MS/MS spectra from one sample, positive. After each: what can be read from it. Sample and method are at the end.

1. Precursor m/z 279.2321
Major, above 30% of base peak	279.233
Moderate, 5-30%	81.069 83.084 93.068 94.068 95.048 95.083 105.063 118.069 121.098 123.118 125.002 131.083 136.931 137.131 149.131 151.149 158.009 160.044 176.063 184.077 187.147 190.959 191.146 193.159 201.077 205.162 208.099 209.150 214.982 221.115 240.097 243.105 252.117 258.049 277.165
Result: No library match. No confident formula. By mass alone: 151.149 C11H19+, 123.118 C9H15+, 83.084 C6H11+. Retention time: 452 s.

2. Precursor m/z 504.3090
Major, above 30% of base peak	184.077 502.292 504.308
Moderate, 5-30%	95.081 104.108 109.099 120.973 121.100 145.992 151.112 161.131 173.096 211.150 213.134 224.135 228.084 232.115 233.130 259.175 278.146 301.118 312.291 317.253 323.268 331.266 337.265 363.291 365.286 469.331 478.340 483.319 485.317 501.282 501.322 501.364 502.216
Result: The ion is C25H47NO7P+. This scan alone may not settle the call. Retention time: 452 s.

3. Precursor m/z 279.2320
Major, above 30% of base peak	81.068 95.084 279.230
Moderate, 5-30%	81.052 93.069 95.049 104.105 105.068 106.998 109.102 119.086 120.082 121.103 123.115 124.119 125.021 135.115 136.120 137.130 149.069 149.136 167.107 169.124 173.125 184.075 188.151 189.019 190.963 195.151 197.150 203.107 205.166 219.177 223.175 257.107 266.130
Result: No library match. No confident formula. By mass alone: 169.124 C10H17O2+, 119.086 C9H11+, 109.102 C8H13+. Retention time: 450 s.

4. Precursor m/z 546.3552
Major, above 30% of base peak	184.074 544.340 546.356 [C28H53NO7P+ (precursor)]
Moderate, 5-30%	104.108 [C5H14NO+] 125.000 [C2H6O4P+] 528.355 529.343
Minor, below 5%	151.113 185.076 203.149 258.112 370.366 485.262 543.376
Result: Tentatively the lipid LPC 20:3 (C28H52NO7P, [M+H]+). Retention time: 452 s.

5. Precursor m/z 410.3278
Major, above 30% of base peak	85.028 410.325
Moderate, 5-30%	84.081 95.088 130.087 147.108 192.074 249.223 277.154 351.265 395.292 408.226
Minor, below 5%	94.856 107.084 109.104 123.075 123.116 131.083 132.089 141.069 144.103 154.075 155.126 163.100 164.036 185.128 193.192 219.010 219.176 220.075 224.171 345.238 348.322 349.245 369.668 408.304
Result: Ion formula probably C24H44NO4+. Retention time: 450 s.

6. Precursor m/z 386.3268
Major, above 30% of base peak	386.327 [C22H44NO4+ (precursor)]
Moderate, 5-30%	85.028 [C4H5O2+] 327.254 [C19H35O4+ (C3H9N lost)]
Minor, below 5%	77.042 83.090 84.082 [C5H10N+] 85.103 [C6H13+] 86.033 95.086 [C7H11+] 114.038 121.103 130.050 [C5H8NO3+] 133.067 138.136 157.128 171.021 195.909 199.149 [C15H19+] 209.005 211.144 225.188 225.223 [C15H29O+] 243.220 249.218 265.145 286.266 290.161 301.684 327.099 346.148 351.301 353.277 365.076 366.315 384.309 384.335
Result: Ion formula probably C22H44NO4+. Likely class: Fatty Acyls. Retention time: 451 s.

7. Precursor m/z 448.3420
Major, above 30% of base peak	448.342 [C27H46NO4+ (precursor)]
Moderate, 5-30%	79.054 [C6H7+] 81.068 [C6H9+] 85.028 [C4H5O2+] 130.050 [C5H8NO3+] 133.102 [C10H13+] 165.090 [C10H13O2+] 179.052 267.160 [C15H23O4+] 433.337 446.332
Minor, below 5%	84.083 93.069 [C7H9+] 95.086 [C7H11+] 107.083 109.067 137.095 [C9H13O+] 141.018 [C6H5O4+] 146.100 156.068 161.055 166.095 175.144 179.109 188.118 203.144 [C14H19O+] 203.182 215.141 [C15H19O+] 229.080 263.286 273.264 289.103 387.276 419.735 430.716 446.292
Result: The ion is C27H46NO4+. This scan alone may not settle the call. Retention time: 459 s.

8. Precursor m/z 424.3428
Major, above 30% of base peak	424.342 [C25H46NO4+ (precursor)]
Moderate, 5-30%	85.028 [C4H5O2+]
Minor, below 5%	81.070 [C6H9+] 83.086 [C6H11+] 95.087 [C7H11+] 123.116 [C9H15+] 137.132 144.099 147.116 [C11H15+] 161.130 175.148 365.264 422.326
Result: Likely the lipid CAR 18:2 (C25H46NO4, [M]+). Retention time: 456 s.

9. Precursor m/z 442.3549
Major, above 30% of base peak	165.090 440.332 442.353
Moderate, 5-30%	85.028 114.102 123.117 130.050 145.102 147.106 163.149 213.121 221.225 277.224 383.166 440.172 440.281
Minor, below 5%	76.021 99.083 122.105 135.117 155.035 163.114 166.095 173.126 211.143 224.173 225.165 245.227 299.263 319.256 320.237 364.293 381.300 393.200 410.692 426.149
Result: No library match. Tentative formulas, best first: C25H48NO5+ (score 0.32, explains 62%). By mass alone: 163.149 C12H19+, 123.117 C9H15+. Retention time: 453 s.

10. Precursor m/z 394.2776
Major, above 30% of base peak	81.070 [C6H9+] 85.026 95.086 [C7H11+] 122.027 [C3H8NO2S+] 123.117 [C9H15+] 149.133 [C11H17+]
Moderate, 5-30%	91.054 [C7H7+] 93.058 97.107 107.083 109.103 121.104 124.043 [C3H10NO2S+] 135.119 137.128 138.133 153.133 161.133 [C12H17+] 163.148 [C12H19+] 173.101 [C9H17OS+] 175.152 [C10H23S+] 177.162 [C13H21+] 189.163 [C14H21+] 191.178 [C14H23+] 203.184 [C12H27S+] 204.183 207.155 217.197 [C13H29S+] 227.139 273.251 321.216 333.147 339.246 358.283 361.956 380.191
Result: Ion formula probably C23H40NO2S+. Retention time: 454 s.
Candidates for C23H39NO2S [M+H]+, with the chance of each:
- 0.44 S-geranylgeranyl-cysteine, CC(C)=CCCC(C)=CCCC(C)=CCCC(C)=CCSCC(N)C(=O)O
- 0.56 not listed

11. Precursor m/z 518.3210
Major, above 30% of base peak	104.107 [C5H14NO+] 184.073 459.247 [C21H41NaO7P+ (C3H9N lost)] 518.319 [C24H50NNaO7P+ (precursor)]
Moderate, 5-30%	86.096 [C5H12N+] 313.273 [C19H37O3+] 460.251 515.310 515.812 516.307
Minor, below 5%	105.109 117.072 124.997 146.985 [C4H4O4P+] 155.097 161.137 162.100 165.095 166.057 175.146 179.180 184.105 202.018 243.102 249.196 264.269 314.272 425.298 478.342 480.265 496.237 496.329 497.339 515.374 516.237 516.377
Result: Likely the lipid LPC 16:0 (C24H50NO7P, [M+Na]+). Retention time: 449 s.

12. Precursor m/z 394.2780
Major, above 30% of base peak	81.070 [C6H9+] 85.026 95.085 [C7H11+] 109.098 122.027 [C3H8NO2S+] 135.118 [C10H15+] 137.136 149.131 [C11H17+] 205.193 273.258 394.280 [C23H40NO2S+ (precursor)]
Moderate, 5-30%	82.075 84.876 97.100 [C7H13+] 105.070 [C8H9+] 123.112 124.041 [C3H10NO2S+] 134.014 138.132 150.028 150.135 163.149 [C12H19+] 165.002 [C8H5O2S+] 165.157 191.180 [C14H23+] 201.070 203.181 217.195 [C16H25+] 227.105 231.212 233.080 258.151 [C13H24NO2S+] 299.196 334.144 335.235 339.256
Result: Likely formula C23H39NO2S ([M+H]+, ion C23H40NO2S+). Retention time: 455 s.
Candidates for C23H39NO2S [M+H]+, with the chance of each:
- 0.38 S-geranylgeranyl-cysteine, CC(C)=CCCC(C)=CCCC(C)=CCCC(C)=CCSCC(N)C(=O)O
- 0.04 CC(C)=CCCC(C)=CCC(C=C(C)CCC=C(C)C)SCC(N)C(=O)O
- 0.04 CC(C)=CCCC(C)=CCN(CC=C(C)CCC=C(C)C)C(CS)C(=O)O
- 0.54 not listed

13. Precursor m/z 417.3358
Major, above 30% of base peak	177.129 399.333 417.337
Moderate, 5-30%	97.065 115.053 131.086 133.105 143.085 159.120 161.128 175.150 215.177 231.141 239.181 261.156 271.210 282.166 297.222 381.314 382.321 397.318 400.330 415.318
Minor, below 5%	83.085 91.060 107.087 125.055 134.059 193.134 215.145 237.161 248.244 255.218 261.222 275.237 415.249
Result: Ion formula probably C27H45O3+. Retention time: 461 s.

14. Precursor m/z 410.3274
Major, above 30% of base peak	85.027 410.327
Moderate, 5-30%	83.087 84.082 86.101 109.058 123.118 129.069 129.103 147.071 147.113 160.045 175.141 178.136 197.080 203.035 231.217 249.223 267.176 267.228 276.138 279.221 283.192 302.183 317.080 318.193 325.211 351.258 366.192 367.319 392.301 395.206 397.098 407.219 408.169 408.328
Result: Ion formula probably C24H44NO4+. This scan alone may not settle the call. Retention time: 460 s.

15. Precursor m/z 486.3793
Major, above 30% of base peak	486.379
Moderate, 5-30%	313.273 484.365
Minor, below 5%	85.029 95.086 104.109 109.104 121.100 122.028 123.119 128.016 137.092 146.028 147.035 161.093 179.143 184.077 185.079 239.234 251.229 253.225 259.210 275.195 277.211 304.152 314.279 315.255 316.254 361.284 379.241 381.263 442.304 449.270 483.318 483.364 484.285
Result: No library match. No confident formula. By mass alone: 95.086 C7H11+. Retention time: 459 s.

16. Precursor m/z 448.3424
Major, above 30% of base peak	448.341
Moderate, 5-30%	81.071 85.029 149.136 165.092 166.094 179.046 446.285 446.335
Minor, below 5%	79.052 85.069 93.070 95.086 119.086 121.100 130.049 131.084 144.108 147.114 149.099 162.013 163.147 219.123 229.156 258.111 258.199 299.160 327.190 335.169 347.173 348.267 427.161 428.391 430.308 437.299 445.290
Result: Ion formula probably C27H46NO4+. Retention time: 457 s.

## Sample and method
Organism or sample type: Mus musculus
MS platform: maXis
Study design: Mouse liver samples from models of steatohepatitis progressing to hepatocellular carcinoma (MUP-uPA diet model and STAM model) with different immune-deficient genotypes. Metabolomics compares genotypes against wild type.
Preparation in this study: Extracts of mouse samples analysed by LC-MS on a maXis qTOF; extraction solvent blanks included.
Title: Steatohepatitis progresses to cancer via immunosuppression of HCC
